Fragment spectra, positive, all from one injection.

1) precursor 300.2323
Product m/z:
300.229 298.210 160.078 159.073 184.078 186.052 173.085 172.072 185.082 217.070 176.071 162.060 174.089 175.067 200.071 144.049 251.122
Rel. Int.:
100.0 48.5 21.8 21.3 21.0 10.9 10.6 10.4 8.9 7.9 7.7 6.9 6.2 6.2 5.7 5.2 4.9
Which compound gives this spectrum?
Best ion formula, uncertain: C20H30NO+. A better scan would help confirm this. Much of the strong signal is not assigned to this ion. It comes off at 5.3 min.

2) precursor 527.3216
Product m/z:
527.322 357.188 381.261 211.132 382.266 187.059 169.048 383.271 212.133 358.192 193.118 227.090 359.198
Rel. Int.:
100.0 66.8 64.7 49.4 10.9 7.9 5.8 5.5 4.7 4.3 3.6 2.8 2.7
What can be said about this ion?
[M+Na]+ of C26H48O9; probably Rha-C10-C10, CCCCCCCC(CC(=O)O)OC(=O)CC(CCCCCCC)OC1OC(C)C(O)C(O)C1O or a near isomer. Class: Fatty Acyls. It comes off at 5.3 min.
Ranked candidates for C26H48O9 [M+Na]+: Rha-C10-C10, CCCCCCCC(CC(=O)O)OC(=O)CC(CCCCCCC)OC1OC(C)C(O)C(O)C1O (0.80); other (0.20)

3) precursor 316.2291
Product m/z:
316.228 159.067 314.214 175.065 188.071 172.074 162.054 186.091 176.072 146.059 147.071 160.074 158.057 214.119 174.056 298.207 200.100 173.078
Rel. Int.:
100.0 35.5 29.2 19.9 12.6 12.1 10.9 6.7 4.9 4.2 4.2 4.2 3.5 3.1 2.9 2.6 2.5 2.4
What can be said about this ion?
Best ion formula, uncertain: C20H30NO2+. It comes off at 5.3 min.

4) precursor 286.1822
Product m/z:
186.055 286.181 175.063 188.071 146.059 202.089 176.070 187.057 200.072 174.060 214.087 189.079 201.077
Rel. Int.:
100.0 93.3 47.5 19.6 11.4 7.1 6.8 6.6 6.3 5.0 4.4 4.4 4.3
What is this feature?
Probably not a sample metabolite as such: calcium adduct ion, CaC15H29NNa+. It comes off at 5.3 min.

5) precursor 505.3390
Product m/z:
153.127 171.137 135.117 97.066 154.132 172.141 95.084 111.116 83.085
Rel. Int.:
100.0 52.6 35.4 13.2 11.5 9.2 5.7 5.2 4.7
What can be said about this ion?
[M+H]+ of C26H48O9; probably Rha-C10-C10, CCCCCCCC(CC(=O)O)OC(=O)CC(CCCCCCC)OC1OC(C)C(O)C(O)C1O or a near isomer. Class: Fatty Acyls. It comes off at 5.3 min.
Ranked candidates for C26H48O9 [M+H]+: Rha-C10-C10, CCCCCCCC(CC(=O)O)OC(=O)CC(CCCCCCC)OC1OC(C)C(O)C(O)C1O (0.79); other (0.21)

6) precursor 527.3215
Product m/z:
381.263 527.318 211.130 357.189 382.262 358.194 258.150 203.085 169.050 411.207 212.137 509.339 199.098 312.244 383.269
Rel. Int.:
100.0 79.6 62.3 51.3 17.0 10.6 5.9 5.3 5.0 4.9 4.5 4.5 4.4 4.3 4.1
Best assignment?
[M+Na]+ of C26H48O9; probably Rha-C10-C10, CCCCCCCC(CC(=O)O)OC(=O)CC(CCCCCCC)OC1OC(C)C(O)C(O)C1O or a near isomer. Class: Fatty Acyls. It comes off at 5.3 min.
Ranked candidates for C26H48O9 [M+Na]+: Rha-C10-C10, CCCCCCCC(CC(=O)O)OC(=O)CC(CCCCCCC)OC1OC(C)C(O)C(O)C1O (0.78); other (0.22)

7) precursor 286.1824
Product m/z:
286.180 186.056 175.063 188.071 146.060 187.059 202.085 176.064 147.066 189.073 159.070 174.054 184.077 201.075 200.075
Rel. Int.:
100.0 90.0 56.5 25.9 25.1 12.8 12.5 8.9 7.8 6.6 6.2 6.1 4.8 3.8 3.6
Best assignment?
Probably not a sample metabolite as such: calcium adduct ion, CaC15H29NNa+. It comes off at 5.3 min.

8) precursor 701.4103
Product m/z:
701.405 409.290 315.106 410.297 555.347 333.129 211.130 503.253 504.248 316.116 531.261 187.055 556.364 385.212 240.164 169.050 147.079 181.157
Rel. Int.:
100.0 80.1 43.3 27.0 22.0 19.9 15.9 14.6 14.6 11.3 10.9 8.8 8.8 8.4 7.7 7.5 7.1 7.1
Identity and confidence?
Best ion formula, uncertain: C34H62NaO13+. It comes off at 5.3 min.

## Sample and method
Source: Pseudomonas aeruginosa
Instrument: microTOF LC
This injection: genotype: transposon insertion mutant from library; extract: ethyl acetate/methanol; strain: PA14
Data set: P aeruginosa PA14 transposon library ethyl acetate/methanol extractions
